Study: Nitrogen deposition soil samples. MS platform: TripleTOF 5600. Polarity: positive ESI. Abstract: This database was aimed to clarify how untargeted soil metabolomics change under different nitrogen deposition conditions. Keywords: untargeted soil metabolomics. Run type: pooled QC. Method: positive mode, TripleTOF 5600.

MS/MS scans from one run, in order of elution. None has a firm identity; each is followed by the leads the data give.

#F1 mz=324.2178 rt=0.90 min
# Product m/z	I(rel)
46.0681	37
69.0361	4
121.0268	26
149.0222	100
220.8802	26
Ion formula probably C18H30NO4+. A better scan would help confirm this.

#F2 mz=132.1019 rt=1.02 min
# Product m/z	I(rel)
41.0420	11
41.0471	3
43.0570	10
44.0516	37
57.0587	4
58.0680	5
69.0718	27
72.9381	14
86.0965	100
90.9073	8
[M+H]+ of C6H13NO2; a weak lead is Isoleucine, CCC(C)C(N)C(=O)O or something close to it. A better scan would help confirm this. Estimated probability 0.61.
Peak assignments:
m/z 86.0965 C5H12N+ (loss of CH2O2)
Structure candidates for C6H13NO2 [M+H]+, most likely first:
Isoleucine, CCC(C)C(N)C(=O)O: 0.61
Leucine, CC(C)CC(N)C(=O)O: 0.14
other: 0.25

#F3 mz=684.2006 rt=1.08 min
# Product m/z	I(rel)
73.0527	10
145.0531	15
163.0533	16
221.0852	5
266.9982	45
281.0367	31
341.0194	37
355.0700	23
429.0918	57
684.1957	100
Likely siloxane background ion. Estimated probability 0.95.

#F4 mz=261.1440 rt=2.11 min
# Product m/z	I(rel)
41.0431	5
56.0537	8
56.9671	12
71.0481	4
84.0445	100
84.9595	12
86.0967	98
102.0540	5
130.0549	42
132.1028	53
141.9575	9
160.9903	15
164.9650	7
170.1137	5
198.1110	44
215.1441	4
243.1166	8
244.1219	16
Likely gamma-Glutamylleucine, CC(C)CC(NC(=O)CCC(N)C(=O)O)C(=O)O or a close isomer (C11H20N2O5, [M+H]+). Likely class: Carboxylic acids and derivatives. A better scan would help confirm this. Estimated probability 0.85.
Peak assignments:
m/z 71.0481 C4H7O+ (loss of C7H14N2O4)
m/z 84.0445 C4H6NO+ (loss of C7H15NO4)
m/z 86.0967 C5H12N+ (loss of C6H9NO5)
m/z 102.0540 C4H8NO2+ (loss of C7H13NO3)
m/z 132.1028 C6H14NO2+ (loss of C5H7NO3)
Structure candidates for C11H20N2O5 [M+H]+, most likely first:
gamma-Glutamylleucine, CC(C)CC(NC(=O)CCC(N)C(=O)O)C(=O)O: 0.43
gamma-Glu-Ile, CCC(C)C(NC(=O)CCC(N)C(=O)O)C(=O)O: 0.04
CC(C)CC(NC(CCC(N)=O)C(=O)O)C(=O)O: 0.03
Glu-Leu, CC(C)CC(NC(=O)C(N)CCC(=O)O)C(=O)O: 0.03
other: 0.47

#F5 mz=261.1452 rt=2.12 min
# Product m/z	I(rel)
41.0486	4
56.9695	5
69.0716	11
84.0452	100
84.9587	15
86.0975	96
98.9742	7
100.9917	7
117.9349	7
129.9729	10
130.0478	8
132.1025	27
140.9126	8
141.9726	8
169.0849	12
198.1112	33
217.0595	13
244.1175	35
[M+H]+ of C11H20N2O5; a weak lead is gamma-Glutamylleucine, CC(C)CC(NC(=O)CCC(N)C(=O)O)C(=O)O or something close to it. Likely class: Carboxylic acids and derivatives. Estimated probability 0.55.
Peak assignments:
m/z 84.0452 C4H6NO+ (loss of C7H15NO4)
m/z 86.0975 C5H12N+ (loss of C6H9NO5)
m/z 132.1025 C6H14NO2+ (loss of C5H7NO3)
m/z 169.0849 C9H13O3+ (loss of C2H8N2O2)
m/z 198.1112 C10H16NO3+ (loss of CH5NO2)
m/z 244.1175 C11H18NO5+ (loss of NH3)
Structure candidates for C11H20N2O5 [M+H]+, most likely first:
gamma-Glutamylleucine, CC(C)CC(NC(=O)CCC(N)C(=O)O)C(=O)O: 0.55
gamma-Glu-Ile, CCC(C)C(NC(=O)CCC(N)C(=O)O)C(=O)O: 0.15
2-[[(4S)-4-amino-4-carboxybutanoyl]amino]hexanoic acid, CCCCC(NC(=O)CCC(N)C(=O)O)C(=O)O: 0.08
other: 0.22

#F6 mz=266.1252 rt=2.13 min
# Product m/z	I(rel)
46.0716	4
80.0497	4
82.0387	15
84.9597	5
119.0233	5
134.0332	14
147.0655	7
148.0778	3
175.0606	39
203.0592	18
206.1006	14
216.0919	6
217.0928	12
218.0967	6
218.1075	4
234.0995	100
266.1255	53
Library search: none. No confident formula. Neutral losses: CH4O to 234.0995.

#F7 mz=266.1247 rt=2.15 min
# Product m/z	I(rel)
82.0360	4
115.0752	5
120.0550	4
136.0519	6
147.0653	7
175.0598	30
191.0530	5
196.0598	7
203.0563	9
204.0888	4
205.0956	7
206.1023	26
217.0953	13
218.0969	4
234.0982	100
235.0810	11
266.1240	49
Ion C11H16N5O3+, likely [M+H]+ of C11H15N5O3; structure open. Estimated probability 0.82.
Peak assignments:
m/z 115.0752 C6H11O2+ (loss of C5H5N5O)
m/z 203.0563 C9H7N4O2+ (loss of C2H9NO)
m/z 206.1023 C9H12N5O+ (loss of C2H4O2)
m/z 217.0953 C10H11N5O+•
m/z 234.0982 C10H12N5O2+ (loss of CH4O)
m/z 266.1240 precursor

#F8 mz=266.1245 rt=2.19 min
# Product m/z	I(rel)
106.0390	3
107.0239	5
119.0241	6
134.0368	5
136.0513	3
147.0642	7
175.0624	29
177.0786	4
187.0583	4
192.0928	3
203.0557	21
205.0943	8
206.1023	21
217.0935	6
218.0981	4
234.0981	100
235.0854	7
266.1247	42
Ion C11H16N5O3+, likely [M+H]+ of C11H15N5O3; structure open. Estimated probability 0.83.
Peak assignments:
m/z 107.0239 C5H3N2O+ (loss of C6H13N3O2)
m/z 175.0624 C8H7N4O+ (loss of C3H9NO2)
m/z 203.0557 C9H7N4O2+ (loss of C2H9NO)
m/z 206.1023 C9H12N5O+ (loss of C2H4O2)
m/z 234.0981 C10H12N5O2+ (loss of CH4O)
m/z 266.1247 precursor

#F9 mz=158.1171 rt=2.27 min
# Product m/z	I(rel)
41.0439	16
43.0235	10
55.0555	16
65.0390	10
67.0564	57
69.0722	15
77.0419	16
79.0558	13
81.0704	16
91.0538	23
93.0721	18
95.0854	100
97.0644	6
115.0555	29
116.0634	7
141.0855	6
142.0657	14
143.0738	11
Composition C8H16NO2+; not identified further. A better scan would help confirm this.

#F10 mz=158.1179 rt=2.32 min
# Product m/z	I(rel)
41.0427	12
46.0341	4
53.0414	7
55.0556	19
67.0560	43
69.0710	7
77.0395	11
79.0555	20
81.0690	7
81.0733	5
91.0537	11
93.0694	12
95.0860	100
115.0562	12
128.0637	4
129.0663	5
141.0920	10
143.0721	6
Composition C8H16NO2+; not identified further. A better scan would help confirm this. Estimated probability 0.91.
Peak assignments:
m/z 69.0710 C5H9+ (loss of C3H7NO2)
m/z 77.0395 C6H5+ (loss of C2H11NO2)
m/z 81.0690 C6H9+ (loss of C2H7NO2)
m/z 91.0537 C7H7+ (loss of CH9NO2)
m/z 93.0694 C7H9+ (loss of CH7NO2)
m/z 95.0860 C7H11+ (loss of CH5NO2)
m/z 141.0920 C8H13O2+ (loss of NH3)

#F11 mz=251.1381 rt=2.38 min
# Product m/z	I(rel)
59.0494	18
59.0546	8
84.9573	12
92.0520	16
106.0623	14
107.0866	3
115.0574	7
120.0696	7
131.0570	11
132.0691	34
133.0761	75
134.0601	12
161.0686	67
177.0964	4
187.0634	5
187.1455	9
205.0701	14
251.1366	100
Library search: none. No confident formula. Fragments with one fitting formula: 133.0761 C8H9N2+, 59.0494 C3H7O+.

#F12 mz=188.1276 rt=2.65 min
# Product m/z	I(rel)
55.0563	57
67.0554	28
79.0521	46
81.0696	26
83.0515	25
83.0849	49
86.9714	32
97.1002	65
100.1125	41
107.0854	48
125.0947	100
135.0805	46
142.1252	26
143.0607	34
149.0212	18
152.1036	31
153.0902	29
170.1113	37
Composition C9H18NO3+; not identified further. A better scan would help confirm this.

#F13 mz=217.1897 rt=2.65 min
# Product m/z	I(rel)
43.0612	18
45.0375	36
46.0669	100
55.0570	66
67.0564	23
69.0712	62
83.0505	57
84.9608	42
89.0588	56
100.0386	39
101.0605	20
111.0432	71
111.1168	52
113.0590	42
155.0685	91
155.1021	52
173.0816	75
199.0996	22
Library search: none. No confident formula. Fragments with one fitting formula: 111.1168 C8H15+, 89.0588 C4H9O2+. Possible markers: 89.0588 (polyethylene glycol unit).

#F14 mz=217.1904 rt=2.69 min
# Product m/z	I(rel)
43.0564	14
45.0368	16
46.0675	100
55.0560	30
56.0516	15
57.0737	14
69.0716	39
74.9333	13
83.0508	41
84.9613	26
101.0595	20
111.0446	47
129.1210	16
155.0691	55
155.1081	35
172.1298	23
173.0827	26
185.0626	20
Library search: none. No confident formula.

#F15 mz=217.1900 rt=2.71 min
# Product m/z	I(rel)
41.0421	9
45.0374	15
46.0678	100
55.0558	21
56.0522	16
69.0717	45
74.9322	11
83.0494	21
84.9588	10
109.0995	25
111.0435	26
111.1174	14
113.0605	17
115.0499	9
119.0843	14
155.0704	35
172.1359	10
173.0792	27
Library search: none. No confident formula. Fragments with one fitting formula: 111.1174 C8H15+.

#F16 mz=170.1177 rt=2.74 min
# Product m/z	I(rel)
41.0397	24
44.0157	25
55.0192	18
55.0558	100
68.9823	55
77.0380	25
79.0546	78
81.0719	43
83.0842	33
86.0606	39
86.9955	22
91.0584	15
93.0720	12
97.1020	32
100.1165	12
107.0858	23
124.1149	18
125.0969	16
Ion C9H16NO2+, likely [M+H]+ of C9H15NO2; structure open.

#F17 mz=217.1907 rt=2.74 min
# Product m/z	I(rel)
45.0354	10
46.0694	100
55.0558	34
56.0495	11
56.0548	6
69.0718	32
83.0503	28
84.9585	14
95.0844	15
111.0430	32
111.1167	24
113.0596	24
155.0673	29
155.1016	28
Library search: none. No confident formula. Fragments with one fitting formula: 111.1167 C8H15+, 56.0495 C3H6N+.

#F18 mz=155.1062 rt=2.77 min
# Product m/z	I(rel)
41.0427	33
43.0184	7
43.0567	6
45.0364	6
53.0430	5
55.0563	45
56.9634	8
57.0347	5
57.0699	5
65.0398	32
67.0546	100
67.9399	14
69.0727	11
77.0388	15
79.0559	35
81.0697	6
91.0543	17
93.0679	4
Ion C9H15O2+, likely [M+H]+ of C9H14O2; structure open.

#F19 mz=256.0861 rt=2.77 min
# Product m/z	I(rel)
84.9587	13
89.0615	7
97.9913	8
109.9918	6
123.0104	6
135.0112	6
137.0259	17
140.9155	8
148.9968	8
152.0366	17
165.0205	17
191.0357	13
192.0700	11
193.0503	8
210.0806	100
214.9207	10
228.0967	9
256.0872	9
Likely calcium adduct ion: CaC10H18NO4+. Estimated probability 0.68.

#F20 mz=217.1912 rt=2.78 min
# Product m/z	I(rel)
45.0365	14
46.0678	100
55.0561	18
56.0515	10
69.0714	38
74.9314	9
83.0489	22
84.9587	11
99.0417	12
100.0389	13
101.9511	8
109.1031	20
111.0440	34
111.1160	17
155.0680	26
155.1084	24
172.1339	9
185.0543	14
Ion formula probably C11H25N2O2+. Some main peaks are unassigned, so the spectrum may be mixed.

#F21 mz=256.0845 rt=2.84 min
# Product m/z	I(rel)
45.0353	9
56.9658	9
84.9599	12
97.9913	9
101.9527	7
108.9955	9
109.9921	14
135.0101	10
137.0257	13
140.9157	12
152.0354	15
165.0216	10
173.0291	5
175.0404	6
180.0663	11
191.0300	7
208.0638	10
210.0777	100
Likely calcium adduct ion: CaC10H18NO4+. Estimated probability 0.68.

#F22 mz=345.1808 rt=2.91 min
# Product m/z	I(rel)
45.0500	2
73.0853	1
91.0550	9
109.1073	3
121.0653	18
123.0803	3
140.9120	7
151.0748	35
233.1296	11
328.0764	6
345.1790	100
Ion C19H25N2O4+, likely [M+H]+ of C19H24N2O4; structure open. Estimated probability 0.87.
Peak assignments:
m/z 91.0550 C7H7+
m/z 121.0653 C8H9O+
m/z 123.0803 C8H11O+
m/z 151.0748 C9H11O2+ (loss of C10H14N2O2)
m/z 233.1296 C13H17N2O2+ (loss of C6H8O2)
m/z 345.1790 precursor

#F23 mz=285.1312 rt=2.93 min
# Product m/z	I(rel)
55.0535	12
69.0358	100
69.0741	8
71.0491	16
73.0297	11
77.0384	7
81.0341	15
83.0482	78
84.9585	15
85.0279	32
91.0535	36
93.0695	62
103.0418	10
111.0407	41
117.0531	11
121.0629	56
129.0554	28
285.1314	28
Ion C14H21O6+, likely [M+H]+ of C14H20O6; structure open. Estimated probability 0.96.
Peak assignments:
m/z 55.0535 C4H7+
m/z 71.0491 C4H7O+
m/z 77.0384 C6H5+
m/z 81.0341 C5H5O+
m/z 83.0482 C5H7O+
m/z 85.0279 C4H5O2+
m/z 91.0535 C7H7+ (loss of C7H14O6)
m/z 93.0695 C7H9+ (loss of C7H12O6)
m/z 129.0554 C6H9O3+ (loss of C8H12O3)
m/z 285.1314 precursor

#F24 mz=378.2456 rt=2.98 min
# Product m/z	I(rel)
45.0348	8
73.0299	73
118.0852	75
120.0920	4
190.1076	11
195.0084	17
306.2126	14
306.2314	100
Ion formula probably C18H36NO7+. A better scan would help confirm this.

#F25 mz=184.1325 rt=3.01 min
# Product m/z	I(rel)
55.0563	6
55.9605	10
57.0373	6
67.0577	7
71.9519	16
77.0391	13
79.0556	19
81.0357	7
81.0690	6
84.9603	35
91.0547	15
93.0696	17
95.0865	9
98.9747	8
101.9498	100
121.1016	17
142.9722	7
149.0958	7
Composition C10H18NO2+; not identified further. A better scan would help confirm this. Some main peaks are unassigned, so the spectrum may be mixed.
